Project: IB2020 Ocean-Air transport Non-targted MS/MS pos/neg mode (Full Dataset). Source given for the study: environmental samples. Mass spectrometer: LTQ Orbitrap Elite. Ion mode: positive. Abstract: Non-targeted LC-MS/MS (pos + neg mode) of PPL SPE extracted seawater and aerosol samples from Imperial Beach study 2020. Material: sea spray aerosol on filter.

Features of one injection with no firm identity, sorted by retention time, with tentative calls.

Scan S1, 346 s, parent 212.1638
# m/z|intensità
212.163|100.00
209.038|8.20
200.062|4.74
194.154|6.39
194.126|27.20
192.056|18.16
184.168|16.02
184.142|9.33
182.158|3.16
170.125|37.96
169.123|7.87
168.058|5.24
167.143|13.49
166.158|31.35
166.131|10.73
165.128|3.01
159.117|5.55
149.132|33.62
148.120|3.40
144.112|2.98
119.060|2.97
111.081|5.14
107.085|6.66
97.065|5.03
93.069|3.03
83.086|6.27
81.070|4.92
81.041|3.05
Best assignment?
The ion is C12H22NO2+. Confidence 0.97.
Peak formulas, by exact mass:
- m/z 81.070 C6H9+ loss of C6H13NO2
- m/z 83.086 C6H11+ loss of C6H11NO2
- m/z 93.069 C7H9+ loss of C5H13NO2
- m/z 97.065 C6H9O+ loss of C6H13NO
- m/z 107.085 C8H11+ loss of C4H11NO2
- m/z 111.081 C7H11O+ loss of C5H11NO
- m/z 149.132 C11H17+ loss of CH5NO2
- m/z 159.117 C12H15+ loss of 2 H2O + NH3
- m/z 165.128 C11H17O+ loss of CH5NO
- m/z 166.158 C11H20N+ loss of CH2O2
- m/z 167.143 C11H19O+ loss of CH3NO
- m/z 169.123 C10H17O2+ loss of C2H5N
- m/z 184.168 C11H22NO+ loss of CO
- m/z 212.163 C12H22NO2+ (precursor)

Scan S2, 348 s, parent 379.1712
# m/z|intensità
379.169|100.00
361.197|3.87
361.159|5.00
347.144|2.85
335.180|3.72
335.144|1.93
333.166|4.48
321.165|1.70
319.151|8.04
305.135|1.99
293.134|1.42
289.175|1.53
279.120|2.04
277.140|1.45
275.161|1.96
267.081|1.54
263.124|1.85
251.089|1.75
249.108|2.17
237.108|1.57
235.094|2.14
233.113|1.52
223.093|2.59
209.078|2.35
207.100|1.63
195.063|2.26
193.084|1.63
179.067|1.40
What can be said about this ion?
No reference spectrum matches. No confident formula. Neutral losses: CH4O to 347.144, CH2O2 to 333.166, C2H4O2 to 319.151, C6H10O4 to 233.113.

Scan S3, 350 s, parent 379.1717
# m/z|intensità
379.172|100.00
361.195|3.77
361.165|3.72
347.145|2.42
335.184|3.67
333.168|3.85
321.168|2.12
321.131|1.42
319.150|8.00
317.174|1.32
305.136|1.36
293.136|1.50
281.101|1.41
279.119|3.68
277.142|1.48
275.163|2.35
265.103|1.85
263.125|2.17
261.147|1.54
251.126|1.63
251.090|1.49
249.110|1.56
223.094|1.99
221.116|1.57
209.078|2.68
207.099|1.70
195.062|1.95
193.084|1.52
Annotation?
Tentative composition C18H28NaO7+. Confidence 0.59.
Peak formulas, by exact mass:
- m/z 195.062 C8H12NaO4+ loss of C10H16O3
- m/z 207.099 C10H16NaO3+ loss of C8H12O4
- m/z 209.078 C9H14NaO4+ loss of C9H14O3
- m/z 221.116 C13H17O3+ loss of C5H11NaO4
- m/z 223.094 C10H16NaO4+ loss of C8H12O3
- m/z 251.090 C13H15O5+ loss of C5H13NaO2
- m/z 261.147 C16H21O3+ loss of C2H7NaO4
- m/z 263.125 C13H20NaO4+ loss of C5H8O3
- m/z 275.163 C17H23O3+ loss of CH5NaO4
- m/z 277.142 C16H21O4+ loss of C2H7NaO3
- m/z 279.119 C13H20NaO5+ loss of C5H8O2
- m/z 281.101 C14H17O6+ loss of C4H11NaO
- m/z 293.136 C14H22NaO5+ loss of C4H6O2
- m/z 319.150 C16H24NaO5+ loss of C2H4O2
- m/z 321.131 C15H22NaO6+ loss of C3H6O
- m/z 321.168 C18H25O5+ loss of H3NaO2
- m/z 347.145 C17H24NaO6+ loss of CH4O
- m/z 379.172 C18H28NaO7+ (precursor)

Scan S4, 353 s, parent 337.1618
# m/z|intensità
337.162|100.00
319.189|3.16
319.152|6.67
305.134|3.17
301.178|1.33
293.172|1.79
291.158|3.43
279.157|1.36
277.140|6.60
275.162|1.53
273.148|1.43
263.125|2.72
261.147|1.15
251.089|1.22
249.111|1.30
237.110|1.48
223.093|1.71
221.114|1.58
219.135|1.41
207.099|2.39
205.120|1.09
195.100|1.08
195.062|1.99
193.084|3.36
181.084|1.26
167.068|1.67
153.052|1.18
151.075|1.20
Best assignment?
Tentative composition C16H26NaO6+. A better scan would help confirm this. Confidence 0.80.
Peak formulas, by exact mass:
- m/z 151.075 C9H11O2+ loss of C7H15NaO4
- m/z 153.052 C6H10NaO3+ loss of C10H16O3
- m/z 167.068 C7H12NaO3+ loss of C9H14O3
- m/z 195.062 C8H12NaO4+ loss of C8H14O2
- m/z 207.099 C10H16NaO3+ loss of C6H10O3
- m/z 219.135 C12H20NaO2+ loss of C4H6O4
- m/z 221.114 C11H18NaO3+ loss of C5H8O3
- m/z 223.093 C10H16NaO4+ loss of C6H10O2
- m/z 237.110 C13H17O4+ loss of C3H9NaO2
- m/z 249.111 C14H17O4+ loss of C2H9NaO2
- m/z 261.147 C16H21O3+ loss of H5NaO3
- m/z 263.125 C13H20NaO4+ loss of C3H6O2
- m/z 275.162 C15H24NaO3+ loss of CH2O3
- m/z 277.140 C14H22NaO4+ loss of C2H4O2
- m/z 293.172 C15H26NaO4+ loss of CO2
- m/z 305.134 C15H22NaO5+ loss of CH4O
- m/z 337.162 C16H26NaO6+ (precursor)

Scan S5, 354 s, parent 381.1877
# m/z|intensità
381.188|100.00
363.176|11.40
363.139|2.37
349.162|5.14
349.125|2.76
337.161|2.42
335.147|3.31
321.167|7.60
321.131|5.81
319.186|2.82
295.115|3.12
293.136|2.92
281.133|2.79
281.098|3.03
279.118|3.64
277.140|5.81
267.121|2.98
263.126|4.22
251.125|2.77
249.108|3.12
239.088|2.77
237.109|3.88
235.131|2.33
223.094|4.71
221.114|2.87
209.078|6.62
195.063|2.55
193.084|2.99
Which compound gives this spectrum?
Tentative composition C18H30NaO7+. Confidence 0.59.
Peak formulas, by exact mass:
- m/z 193.084 C9H14NaO3+ loss of C9H16O4
- m/z 209.078 C9H14NaO4+ loss of C9H16O3
- m/z 221.114 C11H18NaO3+ loss of C7H12O4
- m/z 223.094 C10H16NaO4+ loss of C8H14O3
- m/z 237.109 C11H18NaO4+ loss of C7H12O3
- m/z 239.088 C10H16NaO5+ loss of C8H14O2
- m/z 251.125 C12H20NaO4+ loss of C6H10O3
- m/z 267.121 C14H19O5+ loss of C4H11NaO2
- m/z 277.140 C14H22NaO4+ loss of C4H8O3
- m/z 281.098 C12H18NaO6+ loss of C6H12O
- m/z 319.186 C17H28NaO4+ loss of CH2O3
- m/z 337.161 C16H26NaO6+ loss of C2H4O
- m/z 363.176 C18H28NaO6+ loss of H2O
- m/z 381.188 C18H30NaO7+ (precursor)

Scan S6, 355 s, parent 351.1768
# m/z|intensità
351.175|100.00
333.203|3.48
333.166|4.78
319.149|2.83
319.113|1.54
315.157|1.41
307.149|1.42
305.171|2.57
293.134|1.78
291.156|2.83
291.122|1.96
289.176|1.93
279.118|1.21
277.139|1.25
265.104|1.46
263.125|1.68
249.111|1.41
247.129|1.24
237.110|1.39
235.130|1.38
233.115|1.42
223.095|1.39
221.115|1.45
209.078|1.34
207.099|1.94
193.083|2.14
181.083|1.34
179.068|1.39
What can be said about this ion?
Tentative composition C17H28NaO6+. A better scan would help confirm this. Confidence 0.88.
Peak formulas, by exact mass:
- m/z 179.068 C8H12NaO3+ loss of C9H16O3
- m/z 181.083 C8H14NaO3+ loss of C9H14O3
- m/z 193.083 C9H14NaO3+ loss of C8H14O3
- m/z 207.099 C10H16NaO3+ loss of C7H12O3
- m/z 209.078 C9H14NaO4+ loss of C8H14O2
- m/z 221.115 C11H18NaO3+ loss of C6H10O3
- m/z 233.115 C12H18NaO3+ loss of C5H10O3
- m/z 235.130 C12H20NaO3+ loss of C5H8O3
- m/z 247.129 C13H20NaO3+ loss of C4H8O3
- m/z 249.111 C14H17O4+ loss of C3H11NaO2
- m/z 263.125 C13H20NaO4+ loss of C4H8O2
- m/z 265.104 C12H18NaO5+ loss of C5H10O
- m/z 277.139 C14H22NaO4+ loss of C3H6O2
- m/z 289.176 C16H26NaO3+ loss of CH2O3
- m/z 291.156 C15H24NaO4+ loss of C2H4O2
- m/z 293.134 C14H22NaO5+ loss of C3H6O
- m/z 305.171 C16H26NaO4+ loss of CH2O2
- m/z 333.166 C17H26NaO5+ loss of H2O
- m/z 351.175 C17H28NaO6+ (precursor)

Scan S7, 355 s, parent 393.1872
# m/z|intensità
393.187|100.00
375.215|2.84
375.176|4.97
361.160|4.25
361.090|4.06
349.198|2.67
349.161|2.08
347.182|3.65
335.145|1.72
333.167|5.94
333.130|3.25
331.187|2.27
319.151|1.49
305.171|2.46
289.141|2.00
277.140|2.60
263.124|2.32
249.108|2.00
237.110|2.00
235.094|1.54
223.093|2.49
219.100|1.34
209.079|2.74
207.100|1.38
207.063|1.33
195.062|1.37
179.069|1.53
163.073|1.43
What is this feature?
Tentative composition C19H30NaO7+. Confidence 0.56.
Peak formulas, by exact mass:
- m/z 163.073 C8H12NaO2+
- m/z 179.069 C10H11O3+
- m/z 195.062 C8H12NaO4+ loss of C11H18O3
- m/z 209.079 C9H14NaO4+ loss of C10H16O3
- m/z 219.100 C13H15O3+ loss of C6H15NaO4
- m/z 223.093 C10H16NaO4+ loss of C9H14O3
- m/z 237.110 C11H18NaO4+ loss of C8H12O3
- m/z 249.108 C12H18NaO4+ loss of C7H12O3
- m/z 263.124 C13H20NaO4+ loss of C6H10O3
- m/z 277.140 C14H22NaO4+ loss of C5H8O3
- m/z 305.171 C16H26NaO4+ loss of C3H4O3
- m/z 319.151 C16H24NaO5+ loss of C3H6O2
- m/z 331.187 C18H28NaO4+ loss of CH2O3
- m/z 333.130 C16H22NaO6+ loss of C3H8O
- m/z 333.167 C17H26NaO5+ loss of C2H4O2
- m/z 335.145 C16H24NaO6+ loss of C3H6O
- m/z 347.182 C18H28NaO5+ loss of CH2O2
- m/z 349.161 C17H26NaO6+ loss of C2H4O
- m/z 349.198 C18H30NaO5+ loss of CO2
- m/z 361.160 C18H26NaO6+ loss of CH4O
- m/z 375.176 C19H28NaO6+ loss of H2O
- m/z 393.187 C19H30NaO7+ (precursor)

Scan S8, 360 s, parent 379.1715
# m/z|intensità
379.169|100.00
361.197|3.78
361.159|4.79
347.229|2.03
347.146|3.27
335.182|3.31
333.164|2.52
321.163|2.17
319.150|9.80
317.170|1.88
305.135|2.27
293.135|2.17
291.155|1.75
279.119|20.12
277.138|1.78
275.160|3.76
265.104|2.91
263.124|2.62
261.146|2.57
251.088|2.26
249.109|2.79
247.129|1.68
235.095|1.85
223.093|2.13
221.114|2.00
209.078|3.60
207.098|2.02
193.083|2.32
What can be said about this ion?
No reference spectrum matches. Formula candidates: C18H28NaO7+ (72% of fragment height). The first would be C18H28O7 as [M+Na]+. If C18H28NaO7+: assigned ions: 347.146 C17H24NaO6+, 335.182 C17H28NaO5+, 319.150 C16H24NaO5+, 305.135 C15H22NaO5+, 293.135 C14H22NaO5+, 291.155 C15H24NaO4+, 279.119 C13H20NaO5+, 265.104 C12H18NaO5+, 263.124 C13H20NaO4+, 261.146 C14H22NaO3+, 251.088 C11H16NaO5+, 249.109 C12H18NaO4+, 247.129 C13H20NaO3+, 235.095 C13H15O4+, 223.093 C10H16NaO4+, 221.114 C11H18NaO3+, 209.078 C9H14NaO4+, 207.098 C10H16NaO3+, 193.083 C9H14NaO3+. Neutral losses: CH4O to 347.146, CO2 to 335.182, C2H4O2 to 319.150.

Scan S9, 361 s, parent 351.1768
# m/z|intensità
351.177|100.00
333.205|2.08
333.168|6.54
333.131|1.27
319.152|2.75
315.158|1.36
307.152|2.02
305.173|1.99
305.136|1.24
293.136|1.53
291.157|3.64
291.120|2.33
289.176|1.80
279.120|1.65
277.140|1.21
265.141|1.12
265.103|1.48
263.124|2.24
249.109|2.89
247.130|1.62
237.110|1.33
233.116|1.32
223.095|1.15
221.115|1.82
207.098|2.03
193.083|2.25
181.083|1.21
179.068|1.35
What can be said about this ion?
Tentative composition C17H28NaO6+. A better scan would help confirm this. Confidence 0.87.
Peak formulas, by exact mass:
- m/z 179.068 C8H12NaO3+ loss of C9H16O3
- m/z 181.083 C8H14NaO3+ loss of C9H14O3
- m/z 193.083 C9H14NaO3+ loss of C8H14O3
- m/z 207.098 C10H16NaO3+ loss of C7H12O3
- m/z 221.115 C11H18NaO3+ loss of C6H10O3
- m/z 233.116 C14H17O3+ loss of C3H11NaO3
- m/z 247.130 C13H20NaO3+ loss of C4H8O3
- m/z 249.109 C12H18NaO4+ loss of C5H10O2
- m/z 263.124 C13H20NaO4+ loss of C4H8O2
- m/z 265.103 C12H18NaO5+ loss of C5H10O
- m/z 265.141 C13H22NaO4+ loss of C4H6O2
- m/z 277.140 C14H22NaO4+ loss of C3H6O2
- m/z 289.176 C16H26NaO3+ loss of CH2O3
- m/z 291.157 C17H23O4+ loss of H5NaO2
- m/z 351.177 C17H28NaO6+ (precursor)

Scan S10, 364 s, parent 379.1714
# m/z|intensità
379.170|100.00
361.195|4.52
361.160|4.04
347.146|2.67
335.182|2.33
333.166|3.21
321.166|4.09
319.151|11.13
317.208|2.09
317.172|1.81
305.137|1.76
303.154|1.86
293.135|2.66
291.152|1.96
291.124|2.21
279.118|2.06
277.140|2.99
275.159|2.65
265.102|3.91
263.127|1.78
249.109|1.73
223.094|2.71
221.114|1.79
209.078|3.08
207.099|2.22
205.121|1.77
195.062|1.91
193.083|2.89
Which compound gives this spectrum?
Tentative composition C18H28NaO7+. Confidence 0.88.
Peak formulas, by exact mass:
- m/z 193.083 C9H14NaO3+ loss of C9H14O4
- m/z 195.062 C8H12NaO4+ loss of C10H16O3
- m/z 205.121 C13H17O2+ loss of C5H11NaO5
- m/z 207.099 C10H16NaO3+ loss of C8H12O4
- m/z 209.078 C9H14NaO4+ loss of C9H14O3
- m/z 221.114 C11H18NaO3+ loss of C7H10O4
- m/z 223.094 C10H16NaO4+ loss of C8H12O3
- m/z 249.109 C12H18NaO4+ loss of C6H10O3
- m/z 263.127 C15H19O4+ loss of C3H9NaO3
- m/z 277.140 C14H22NaO4+ loss of C4H6O3
- m/z 293.135 C14H22NaO5+ loss of C4H6O2
- m/z 305.137 C17H21O5+ loss of CH7NaO2
- m/z 317.172 C17H26NaO4+ loss of CH2O3
- m/z 319.151 C16H24NaO5+ loss of C2H4O2
- m/z 321.166 C16H26NaO5+ loss of C2H2O2
- m/z 333.166 C17H26NaO5+ loss of CH2O2
- m/z 335.182 C17H28NaO5+ loss of CO2
- m/z 347.146 C17H24NaO6+ loss of CH4O
- m/z 361.160 C18H26NaO6+ loss of H2O
- m/z 379.170 C18H28NaO7+ (precursor)

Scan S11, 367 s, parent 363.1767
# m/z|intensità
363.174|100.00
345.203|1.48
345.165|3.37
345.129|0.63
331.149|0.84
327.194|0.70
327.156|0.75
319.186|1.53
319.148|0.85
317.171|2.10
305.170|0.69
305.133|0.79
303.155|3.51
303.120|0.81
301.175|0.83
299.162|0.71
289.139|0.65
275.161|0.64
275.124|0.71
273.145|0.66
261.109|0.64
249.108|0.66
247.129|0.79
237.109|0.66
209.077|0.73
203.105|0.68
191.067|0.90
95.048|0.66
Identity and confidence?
Ion C18H28NaO6+, likely [M+Na]+ of C18H28O6; structure open. Confidence 0.78.
Peak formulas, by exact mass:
- m/z 95.048 C6H7O+
- m/z 191.067 C9H12NaO3+ loss of C9H16O3
- m/z 209.077 C9H14NaO4+ loss of C9H14O2
- m/z 237.109 C11H18NaO4+ loss of C7H10O2
- m/z 247.129 C13H20NaO3+ loss of C5H8O3
- m/z 249.108 C12H18NaO4+ loss of C6H10O2
- m/z 261.109 C13H18NaO4+ loss of C5H10O2
- m/z 273.145 C15H22NaO3+ loss of C3H6O3
- m/z 275.124 C14H20NaO4+ loss of C4H8O2
- m/z 275.161 C15H24NaO3+ loss of C3H4O3
- m/z 303.120 C15H20NaO5+ loss of C3H8O
- m/z 303.155 C16H24NaO4+ loss of C2H4O2
- m/z 305.170 C16H26NaO4+ loss of C2H2O2
- m/z 317.171 C17H26NaO4+ loss of CH2O2
- m/z 331.149 C17H24NaO5+ loss of CH4O
- m/z 345.165 C18H26NaO5+ loss of H2O
- m/z 363.174 C18H28NaO6+ (precursor)

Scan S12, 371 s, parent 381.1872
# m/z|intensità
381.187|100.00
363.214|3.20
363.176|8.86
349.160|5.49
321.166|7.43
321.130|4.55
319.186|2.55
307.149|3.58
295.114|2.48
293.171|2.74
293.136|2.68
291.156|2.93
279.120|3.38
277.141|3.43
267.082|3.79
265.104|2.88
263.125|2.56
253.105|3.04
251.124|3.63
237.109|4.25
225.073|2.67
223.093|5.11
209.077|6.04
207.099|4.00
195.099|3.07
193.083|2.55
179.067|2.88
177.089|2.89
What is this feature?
Tentative composition C18H30NaO7+. Confidence 0.59.
Peak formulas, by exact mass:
- m/z 179.067 C8H12NaO3+
- m/z 193.083 C9H14NaO3+ loss of C9H16O4
- m/z 195.099 C9H16NaO3+ loss of C9H14O4
- m/z 207.099 C10H16NaO3+ loss of C8H14O4
- m/z 209.077 C9H14NaO4+ loss of C9H16O3
- m/z 223.093 C10H16NaO4+ loss of C8H14O3
- m/z 225.073 C9H14NaO5+ loss of C9H16O2
- m/z 237.109 C11H18NaO4+ loss of C7H12O3
- m/z 251.124 C12H20NaO4+ loss of C6H10O3
- m/z 263.125 C13H20NaO4+ loss of C5H10O3
- m/z 265.104 C12H18NaO5+ loss of C6H12O2
- m/z 277.141 C14H22NaO4+ loss of C4H8O3
- m/z 279.120 C13H20NaO5+ loss of C5H10O2
- m/z 291.156 C15H24NaO4+ loss of C3H6O3
- m/z 293.171 C15H26NaO4+ loss of C3H4O3
- m/z 295.114 C13H20NaO6+ loss of C5H10O
- m/z 307.149 C15H24NaO5+ loss of C3H6O2
- m/z 319.186 C17H28NaO4+ loss of CH2O3
- m/z 321.130 C15H22NaO6+ loss of C3H8O
- m/z 321.166 C16H26NaO5+ loss of C2H4O2
- m/z 363.176 C18H28NaO6+ loss of H2O
- m/z 381.187 C18H30NaO7+ (precursor)

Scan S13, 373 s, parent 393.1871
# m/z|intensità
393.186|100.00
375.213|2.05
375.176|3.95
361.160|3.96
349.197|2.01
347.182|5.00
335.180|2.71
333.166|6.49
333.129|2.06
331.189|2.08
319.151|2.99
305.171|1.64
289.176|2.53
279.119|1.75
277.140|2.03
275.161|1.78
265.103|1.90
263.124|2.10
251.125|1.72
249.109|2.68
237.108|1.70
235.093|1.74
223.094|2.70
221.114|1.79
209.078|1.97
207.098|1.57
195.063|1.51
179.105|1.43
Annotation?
Tentative composition C19H30NaO7+. Confidence 0.56.
Peak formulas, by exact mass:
- m/z 195.063 C8H12NaO4+ loss of C11H18O3
- m/z 207.098 C10H16NaO3+ loss of C9H14O4
- m/z 209.078 C9H14NaO4+ loss of C10H16O3
- m/z 221.114 C11H18NaO3+ loss of C8H12O4
- m/z 223.094 C10H16NaO4+ loss of C9H14O3
- m/z 235.093 C11H16NaO4+ loss of C8H14O3
- m/z 237.108 C11H18NaO4+ loss of C8H12O3
- m/z 249.109 C12H18NaO4+ loss of C7H12O3
- m/z 251.125 C12H20NaO4+ loss of C7H10O3
- m/z 263.124 C13H20NaO4+ loss of C6H10O3
- m/z 265.103 C12H18NaO5+ loss of C7H12O2
- m/z 275.161 C15H24NaO3+ loss of C4H6O4
- m/z 277.140 C14H22NaO4+ loss of C5H8O3
- m/z 279.119 C13H20NaO5+ loss of C6H10O2
- m/z 289.176 C16H26NaO3+ loss of C3H4O4
- m/z 305.171 C16H26NaO4+ loss of C3H4O3
- m/z 319.151 C16H24NaO5+ loss of C3H6O2
- m/z 333.129 C16H22NaO6+ loss of C3H8O
- m/z 333.166 C17H26NaO5+ loss of C2H4O2
- m/z 347.182 C18H28NaO5+ loss of CH2O2
- m/z 349.197 C18H30NaO5+ loss of CO2
- m/z 361.160 C18H26NaO6+ loss of CH4O
- m/z 375.176 C19H28NaO6+ loss of H2O
- m/z 393.186 C19H30NaO7+ (precursor)

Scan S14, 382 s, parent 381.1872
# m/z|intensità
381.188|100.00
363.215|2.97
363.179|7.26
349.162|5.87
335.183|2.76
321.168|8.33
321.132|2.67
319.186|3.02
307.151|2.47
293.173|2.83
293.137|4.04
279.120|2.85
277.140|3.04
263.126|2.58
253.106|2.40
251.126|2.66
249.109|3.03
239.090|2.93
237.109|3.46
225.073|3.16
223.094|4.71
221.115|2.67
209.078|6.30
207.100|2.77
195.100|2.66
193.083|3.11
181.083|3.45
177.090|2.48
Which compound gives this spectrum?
Tentative composition C18H30NaO7+. Confidence 0.59.
Peak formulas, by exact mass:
- m/z 177.090 C11H13O2+
- m/z 181.083 C8H14NaO3+
- m/z 193.083 C9H14NaO3+ loss of C9H16O4
- m/z 195.100 C11H15O3+ loss of C7H15NaO4
- m/z 207.100 C12H15O3+ loss of C6H15NaO4
- m/z 209.078 C9H14NaO4+ loss of C9H16O3
- m/z 223.094 C10H16NaO4+ loss of C8H14O3
- m/z 225.073 C9H14NaO5+ loss of C9H16O2
- m/z 237.109 C11H18NaO4+ loss of C7H12O3
- m/z 239.090 C12H15O5+ loss of C6H15NaO2
- m/z 249.109 C12H18NaO4+ loss of C6H12O3
- m/z 251.126 C14H19O4+ loss of C4H11NaO3
- m/z 253.106 C13H17O5+ loss of C5H13NaO2
- m/z 277.140 C14H22NaO4+ loss of C4H8O3
- m/z 279.120 C13H20NaO5+ loss of C5H10O2
- m/z 293.137 C16H21O5+ loss of C2H9NaO2
- m/z 293.173 C17H25O4+ loss of CH5NaO3
- m/z 307.151 C15H24NaO5+ loss of C3H6O2
- m/z 319.186 C17H28NaO4+ loss of CH2O3
- m/z 321.168 C18H25O5+ loss of H5NaO2
- m/z 349.162 C17H26NaO6+ loss of CH4O
- m/z 381.188 C18H30NaO7+ (precursor)

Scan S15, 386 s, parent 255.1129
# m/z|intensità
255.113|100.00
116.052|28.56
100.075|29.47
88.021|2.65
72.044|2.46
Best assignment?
Tentatively diethylcarbamothioyl N,N-diethylcarbamate, CCN(CC)C(=O)OC(=S)N(CC)CC (C10H20N2O2S, [M+Na]+). Confidence 0.57.
Peak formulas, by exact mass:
- m/z 72.044 C3H6NO+ loss of C7H14NNaOS
- m/z 88.021 C3H6NS+ loss of C7H14NNaO2
- m/z 100.075 C5H10NO+ loss of C5H10NNaOS
- m/z 116.052 C5H10NS+ loss of C5H10NNaO2
- m/z 255.113 C10H20N2NaO2S+ (precursor)

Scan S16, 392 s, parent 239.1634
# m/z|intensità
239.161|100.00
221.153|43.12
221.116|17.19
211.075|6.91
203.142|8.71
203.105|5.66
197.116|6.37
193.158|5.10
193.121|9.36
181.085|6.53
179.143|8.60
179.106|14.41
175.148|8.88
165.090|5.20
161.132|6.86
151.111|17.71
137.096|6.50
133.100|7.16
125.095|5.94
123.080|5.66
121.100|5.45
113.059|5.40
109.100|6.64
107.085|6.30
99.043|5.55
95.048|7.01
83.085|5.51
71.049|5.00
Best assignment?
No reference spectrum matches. No confident formula. Neutral losses: H2O to 221.153, 2 H2O to 203.142, C2H6O to 193.121, CH2O2 + H2O to 175.148. Fragments with one fitting formula: 161.132 C12H17+, 151.111 C10H15O+, 137.096 C9H13O+, 133.100 C10H13+, 125.095 C8H13O+, 123.080 C8H11O+, 121.100 C9H13+, 113.059 C6H9O2+, 109.100 C8H13+, 107.085 C8H11+, 99.043 C5H7O2+, 95.048 C6H7O+, 83.085 C6H11+, 71.049 C4H7O+.

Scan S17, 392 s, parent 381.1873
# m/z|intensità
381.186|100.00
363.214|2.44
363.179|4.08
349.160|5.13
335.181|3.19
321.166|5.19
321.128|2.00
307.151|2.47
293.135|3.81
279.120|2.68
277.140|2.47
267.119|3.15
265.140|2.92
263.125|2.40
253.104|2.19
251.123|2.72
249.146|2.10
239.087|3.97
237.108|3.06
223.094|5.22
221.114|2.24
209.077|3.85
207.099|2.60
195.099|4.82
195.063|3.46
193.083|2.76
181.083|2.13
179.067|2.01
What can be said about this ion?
Tentative composition C18H30NaO7+. Confidence 0.59.
Peak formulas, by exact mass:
- m/z 179.067 C8H12NaO3+
- m/z 181.083 C8H14NaO3+
- m/z 193.083 C9H14NaO3+ loss of C9H16O4
- m/z 195.063 C8H12NaO4+ loss of C10H18O3
- m/z 195.099 C9H16NaO3+ loss of C9H14O4
- m/z 221.114 C11H18NaO3+ loss of C7H12O4
- m/z 223.094 C10H16NaO4+ loss of C8H14O3
- m/z 237.108 C11H18NaO4+ loss of C7H12O3
- m/z 239.087 C10H16NaO5+ loss of C8H14O2
- m/z 249.146 C13H22NaO3+ loss of C5H8O4
- m/z 253.104 C11H18NaO5+ loss of C7H12O2
- m/z 263.125 C13H20NaO4+ loss of C5H10O3
- m/z 265.140 C13H22NaO4+ loss of C5H8O3
- m/z 267.119 C12H20NaO5+ loss of C6H10O2
- m/z 277.140 C14H22NaO4+ loss of C4H8O3
- m/z 279.120 C13H20NaO5+ loss of C5H10O2
- m/z 293.135 C14H22NaO5+ loss of C4H8O2
- m/z 307.151 C15H24NaO5+ loss of C3H6O2
- m/z 321.166 C16H26NaO5+ loss of C2H4O2
- m/z 335.181 C17H28NaO5+ loss of CH2O2
- m/z 349.160 C17H26NaO6+ loss of CH4O
- m/z 381.186 C18H30NaO7+ (precursor)

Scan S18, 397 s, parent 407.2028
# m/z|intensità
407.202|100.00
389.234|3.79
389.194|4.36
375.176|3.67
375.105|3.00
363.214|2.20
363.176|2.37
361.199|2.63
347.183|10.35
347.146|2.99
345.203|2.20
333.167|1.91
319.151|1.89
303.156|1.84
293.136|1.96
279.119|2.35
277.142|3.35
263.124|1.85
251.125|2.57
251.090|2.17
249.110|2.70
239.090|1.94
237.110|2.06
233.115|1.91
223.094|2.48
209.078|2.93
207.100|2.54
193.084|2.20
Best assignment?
Ion C20H32NaO7+, likely [M+Na]+ of C20H32O7; structure open. Confidence 0.78.
Peak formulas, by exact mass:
- m/z 207.100 C12H15O3+
- m/z 209.078 C9H14NaO4+ loss of C11H18O3
- m/z 223.094 C10H16NaO4+ loss of C10H16O3
- m/z 237.110 C11H18NaO4+ loss of C9H14O3
- m/z 239.090 C12H15O5+ loss of C8H17NaO2
- m/z 251.090 C13H15O5+ loss of C7H17NaO2
- m/z 251.125 C12H20NaO4+ loss of C8H12O3
- m/z 263.124 C13H20NaO4+ loss of C7H12O3
- m/z 277.142 C16H21O4+ loss of C4H11NaO3
- m/z 279.119 C13H20NaO5+ loss of C7H12O2
- m/z 293.136 C16H21O5+ loss of C4H11NaO2
- m/z 303.156 C16H24NaO4+ loss of C4H8O3
- m/z 319.151 C16H24NaO5+ loss of C4H8O2
- m/z 333.167 C17H26NaO5+ loss of C3H6O2
- m/z 345.203 C19H30NaO4+ loss of CH2O3
- m/z 347.146 C17H24NaO6+ loss of C3H8O
- m/z 347.183 C20H27O5+ loss of H5NaO2
- m/z 363.176 C18H28NaO6+ loss of C2H4O
- m/z 363.214 C19H32NaO5+ loss of CO2
- m/z 375.176 C19H28NaO6+ loss of CH4O
- m/z 407.202 C20H32NaO7+ (precursor)

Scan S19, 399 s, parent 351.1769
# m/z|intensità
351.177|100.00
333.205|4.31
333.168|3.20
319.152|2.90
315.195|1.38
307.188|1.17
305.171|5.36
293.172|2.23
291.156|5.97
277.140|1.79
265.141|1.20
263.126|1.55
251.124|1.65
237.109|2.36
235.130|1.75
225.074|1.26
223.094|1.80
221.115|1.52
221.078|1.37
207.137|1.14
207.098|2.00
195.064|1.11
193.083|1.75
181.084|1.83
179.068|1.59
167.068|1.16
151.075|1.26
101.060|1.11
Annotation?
Tentative composition C17H28NaO6+. A better scan would help confirm this. Confidence 0.81.
Peak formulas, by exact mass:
- m/z 101.060 C5H9O2+
- m/z 151.075 C9H11O2+
- m/z 179.068 C8H12NaO3+ loss of C9H16O3
- m/z 181.084 C8H14NaO3+ loss of C9H14O3
- m/z 193.083 C9H14NaO3+ loss of C8H14O3
- m/z 195.064 C10H11O4+ loss of C7H17NaO2
- m/z 207.098 C10H16NaO3+ loss of C7H12O3
- m/z 207.137 C13H19O2+ loss of C4H9NaO4
- m/z 221.078 C10H14NaO4+ loss of C7H14O2
- m/z 225.074 C11H13O5+ loss of C6H15NaO
- m/z 235.130 C12H20NaO3+ loss of C5H8O3
- m/z 237.109 C11H18NaO4+ loss of C6H10O2
- m/z 251.124 C12H20NaO4+ loss of C5H8O2
- m/z 263.126 C15H19O4+ loss of C2H9NaO2
- m/z 277.140 C14H22NaO4+ loss of C3H6O2
- m/z 291.156 C15H24NaO4+ loss of C2H4O2
- m/z 293.172 C15H26NaO4+ loss of C2H2O2
- m/z 305.171 C16H26NaO4+ loss of CH2O2
- m/z 307.188 C16H28NaO4+ loss of CO2
- m/z 351.177 C17H28NaO6+ (precursor)
